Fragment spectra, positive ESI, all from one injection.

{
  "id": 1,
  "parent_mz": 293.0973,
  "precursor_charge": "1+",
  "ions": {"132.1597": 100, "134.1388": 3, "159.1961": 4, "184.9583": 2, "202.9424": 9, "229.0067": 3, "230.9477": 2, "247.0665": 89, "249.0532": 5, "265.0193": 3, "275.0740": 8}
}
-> Tentative composition C10H17N2O8+. Another ion of the same compound would help confirm this. Some main peaks are unassigned, so the spectrum may be mixed. Elutes at 227 s.

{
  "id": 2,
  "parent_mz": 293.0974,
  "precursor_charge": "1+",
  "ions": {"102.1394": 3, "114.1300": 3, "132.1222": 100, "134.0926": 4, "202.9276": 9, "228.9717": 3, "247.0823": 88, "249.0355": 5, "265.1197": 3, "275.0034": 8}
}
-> Tentative composition C10H17N2O8+. Another ion of the same compound would help confirm this. Some main peaks are unassigned, so the spectrum may be mixed. Elutes at 231 s.

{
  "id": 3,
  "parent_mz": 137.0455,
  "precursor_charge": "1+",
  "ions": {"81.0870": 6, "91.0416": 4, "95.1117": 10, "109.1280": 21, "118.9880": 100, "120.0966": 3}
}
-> Tentative composition C5H5N4O+. A better scan would help confirm this. Some main peaks are unassigned, so the spectrum may be mixed. Elutes at 228 s.

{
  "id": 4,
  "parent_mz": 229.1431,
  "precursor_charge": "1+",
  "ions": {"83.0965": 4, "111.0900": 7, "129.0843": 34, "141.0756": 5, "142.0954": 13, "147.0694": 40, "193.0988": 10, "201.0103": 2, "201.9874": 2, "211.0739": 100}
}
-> The ion is C12H21O4+. A better scan would help confirm this. Some main peaks are unassigned, so the spectrum may be mixed. Elutes at 219 s.

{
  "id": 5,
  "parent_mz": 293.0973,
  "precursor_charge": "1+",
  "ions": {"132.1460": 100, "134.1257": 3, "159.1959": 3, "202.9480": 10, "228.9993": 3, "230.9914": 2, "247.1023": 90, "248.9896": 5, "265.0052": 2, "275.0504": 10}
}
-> Tentative composition C10H17N2O8+. Another ion of the same compound would help confirm this. Some main peaks are unassigned, so the spectrum may be mixed. Elutes at 229 s.

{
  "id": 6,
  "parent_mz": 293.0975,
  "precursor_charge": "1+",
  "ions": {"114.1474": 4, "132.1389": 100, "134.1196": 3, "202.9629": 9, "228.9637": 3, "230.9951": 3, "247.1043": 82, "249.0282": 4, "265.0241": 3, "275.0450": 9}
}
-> Likely metal adduct ion. A better scan would help confirm this. Estimated probability 0.80. Elutes at 226 s.

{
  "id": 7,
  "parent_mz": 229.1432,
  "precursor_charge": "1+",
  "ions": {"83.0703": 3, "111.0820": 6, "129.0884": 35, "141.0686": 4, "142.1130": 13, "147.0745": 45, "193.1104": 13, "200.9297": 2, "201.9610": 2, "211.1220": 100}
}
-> Tentative composition C12H21O4+. A better scan would help confirm this. Some main peaks are unassigned, so the spectrum may be mixed. Elutes at 218 s.

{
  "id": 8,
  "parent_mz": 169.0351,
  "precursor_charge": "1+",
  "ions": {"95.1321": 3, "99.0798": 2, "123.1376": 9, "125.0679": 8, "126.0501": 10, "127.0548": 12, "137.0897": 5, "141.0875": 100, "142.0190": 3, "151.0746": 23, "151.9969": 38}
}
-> The ion is C5H5N4O3+. A better scan would help confirm this. Some main peaks are unassigned, so the spectrum may be mixed. Elutes at 232 s.

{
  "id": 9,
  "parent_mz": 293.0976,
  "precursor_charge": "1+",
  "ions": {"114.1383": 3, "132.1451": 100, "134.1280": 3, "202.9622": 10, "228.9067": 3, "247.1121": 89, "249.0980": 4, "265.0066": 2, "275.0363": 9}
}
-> Likely metal adduct ion. A better scan would help confirm this. Estimated probability 0.80. Elutes at 228 s.

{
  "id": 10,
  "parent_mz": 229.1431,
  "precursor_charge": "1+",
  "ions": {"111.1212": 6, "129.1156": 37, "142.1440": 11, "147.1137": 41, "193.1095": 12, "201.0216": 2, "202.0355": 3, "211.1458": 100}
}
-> Tentative composition C12H21O4+. A better scan would help confirm this. Some main peaks are unassigned, so the spectrum may be mixed. Elutes at 220 s.

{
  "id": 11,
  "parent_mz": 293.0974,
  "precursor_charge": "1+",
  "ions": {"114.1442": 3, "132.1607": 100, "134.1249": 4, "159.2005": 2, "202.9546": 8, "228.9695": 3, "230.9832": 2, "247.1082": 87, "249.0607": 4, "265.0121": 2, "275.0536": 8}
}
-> Likely metal adduct ion. A better scan would help confirm this. Estimated probability 0.81. Elutes at 232 s.

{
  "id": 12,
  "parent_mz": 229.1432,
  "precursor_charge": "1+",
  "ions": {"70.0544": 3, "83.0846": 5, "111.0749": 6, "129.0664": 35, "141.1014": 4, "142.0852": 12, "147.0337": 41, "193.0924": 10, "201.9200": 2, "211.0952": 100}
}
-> Tentative composition C12H21O4+. A better scan would help confirm this. Some main peaks are unassigned, so the spectrum may be mixed. Elutes at 225 s.

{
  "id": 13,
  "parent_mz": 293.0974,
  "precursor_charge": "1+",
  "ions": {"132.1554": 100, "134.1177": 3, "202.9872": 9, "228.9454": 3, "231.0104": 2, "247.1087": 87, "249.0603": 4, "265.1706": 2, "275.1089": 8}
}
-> Likely metal adduct ion. A better scan would help confirm this. Estimated probability 0.81. Elutes at 230 s.

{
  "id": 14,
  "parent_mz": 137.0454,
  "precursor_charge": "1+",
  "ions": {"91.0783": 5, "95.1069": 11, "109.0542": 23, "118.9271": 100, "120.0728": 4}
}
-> Tentative composition C5H5N4O+. A better scan would help confirm this. Some main peaks are unassigned, so the spectrum may be mixed. Elutes at 230 s.

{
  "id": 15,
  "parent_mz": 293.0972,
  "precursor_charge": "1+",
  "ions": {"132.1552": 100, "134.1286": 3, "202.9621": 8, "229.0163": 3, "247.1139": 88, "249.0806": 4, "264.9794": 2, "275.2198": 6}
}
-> Likely metal adduct ion. A better scan would help confirm this. Estimated probability 0.79. Elutes at 223 s.

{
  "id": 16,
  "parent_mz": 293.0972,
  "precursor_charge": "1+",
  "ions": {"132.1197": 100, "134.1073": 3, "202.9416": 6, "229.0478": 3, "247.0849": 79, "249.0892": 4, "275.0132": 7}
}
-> Tentative composition C10H17N2O8+. Another ion of the same compound would help confirm this. Some main peaks are unassigned, so the spectrum may be mixed. Elutes at 222 s.

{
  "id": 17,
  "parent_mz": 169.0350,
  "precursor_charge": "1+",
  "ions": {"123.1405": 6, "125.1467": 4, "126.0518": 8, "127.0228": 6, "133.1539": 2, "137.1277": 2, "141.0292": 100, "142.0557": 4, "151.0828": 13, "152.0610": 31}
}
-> Tentative composition C5H5N4O3+. A better scan would help confirm this. Elutes at 229 s.

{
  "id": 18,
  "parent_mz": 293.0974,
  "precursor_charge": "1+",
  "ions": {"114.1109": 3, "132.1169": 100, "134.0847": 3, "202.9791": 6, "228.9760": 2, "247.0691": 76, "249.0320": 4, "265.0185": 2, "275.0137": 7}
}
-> Tentative composition C10H17N2O8+. Another ion of the same compound would help confirm this. Some main peaks are unassigned, so the spectrum may be mixed. Elutes at 220 s.

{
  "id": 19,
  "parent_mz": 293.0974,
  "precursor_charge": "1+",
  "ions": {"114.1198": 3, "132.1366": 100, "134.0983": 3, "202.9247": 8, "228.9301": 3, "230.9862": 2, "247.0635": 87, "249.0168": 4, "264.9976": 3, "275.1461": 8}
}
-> Tentative composition C10H17N2O8+. Another ion of the same compound would help confirm this. Some main peaks are unassigned, so the spectrum may be mixed. Elutes at 225 s.

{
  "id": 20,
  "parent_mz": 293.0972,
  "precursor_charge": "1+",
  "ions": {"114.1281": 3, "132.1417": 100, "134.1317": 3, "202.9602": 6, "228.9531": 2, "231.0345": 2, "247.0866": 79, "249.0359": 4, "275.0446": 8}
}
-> Tentative composition C10H17N2O8+. Another ion of the same compound would help confirm this. Some main peaks are unassigned, so the spectrum may be mixed. Elutes at 219 s.

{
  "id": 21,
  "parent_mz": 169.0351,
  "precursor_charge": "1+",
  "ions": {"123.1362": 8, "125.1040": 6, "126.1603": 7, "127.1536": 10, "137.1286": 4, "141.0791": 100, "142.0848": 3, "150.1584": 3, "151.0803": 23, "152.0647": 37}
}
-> Tentative composition C5H5N4O3+. A better scan would help confirm this. Some main peaks are unassigned, so the spectrum may be mixed. Elutes at 231 s.

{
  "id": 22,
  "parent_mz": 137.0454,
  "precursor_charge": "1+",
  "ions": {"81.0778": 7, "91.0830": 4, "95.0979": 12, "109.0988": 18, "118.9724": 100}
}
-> Tentative composition C5H5N4O+. A better scan would help confirm this. Some main peaks are unassigned, so the spectrum may be mixed. Elutes at 218 s.

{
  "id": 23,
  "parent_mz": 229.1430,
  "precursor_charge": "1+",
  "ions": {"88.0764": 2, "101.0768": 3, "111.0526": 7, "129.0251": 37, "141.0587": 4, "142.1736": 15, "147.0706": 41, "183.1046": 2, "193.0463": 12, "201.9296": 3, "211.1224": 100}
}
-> The ion is C12H21O4+. A better scan would help confirm this. Some main peaks are unassigned, so the spectrum may be mixed. Elutes at 222 s.

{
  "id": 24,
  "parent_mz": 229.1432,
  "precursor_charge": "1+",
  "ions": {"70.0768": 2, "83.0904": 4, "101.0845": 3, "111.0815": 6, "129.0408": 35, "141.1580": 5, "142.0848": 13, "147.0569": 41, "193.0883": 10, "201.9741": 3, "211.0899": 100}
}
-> Tentative composition C12H21O4+. A better scan would help confirm this. Some main peaks are unassigned, so the spectrum may be mixed. Elutes at 224 s.

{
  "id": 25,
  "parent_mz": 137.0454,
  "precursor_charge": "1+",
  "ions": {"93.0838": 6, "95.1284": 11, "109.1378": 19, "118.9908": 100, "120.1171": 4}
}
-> Tentative composition C4H9O5+. A better scan would help confirm this. Some main peaks are unassigned, so the spectrum may be mixed. Elutes at 219 s.

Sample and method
Acquired on: LTQ Orbitrap Velos (Thermo Scientific)
Run type: pooled QC
Dataset: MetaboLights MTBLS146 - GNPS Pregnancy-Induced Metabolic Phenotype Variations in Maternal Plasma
Keywords: Homo sapiens
MassIVE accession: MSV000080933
